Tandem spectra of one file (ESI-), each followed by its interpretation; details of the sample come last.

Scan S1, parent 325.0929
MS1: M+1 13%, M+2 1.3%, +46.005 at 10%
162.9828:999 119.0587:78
Ion formula probably C15H17O8-. A better scan would help confirm this. Some main peaks are unassigned, so the spectrum may be mixed. tR 37.2 min. Energy setting: 35.

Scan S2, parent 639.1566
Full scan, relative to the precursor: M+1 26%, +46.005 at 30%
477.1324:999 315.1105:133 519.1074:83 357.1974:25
Composition C28H31O17-; not identified further. A better scan would help confirm this. Some main peaks are unassigned, so the spectrum may be mixed. tR 37.1 min. Energy setting: 35.

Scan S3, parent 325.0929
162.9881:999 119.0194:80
Ion formula probably C15H17O8-. A better scan would help confirm this. Estimated probability 0.70. tR 37.2 min. Energy setting: 35.
Peak assignments: 162.9881 C4H3O7- (C11H14O lost)

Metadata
Listed for the study as a whole: Petroselinum crispum, blank sample
Mass spectrometer: LTQ-FT (Thermo Fisher Scientific)
This injection: tissue: shoot; treatment: greenhouse grown, 15N labeled; cultivar: Paramount; organism: Petroselinum crispum
Title: LC-MS analysis of parsley
Accession: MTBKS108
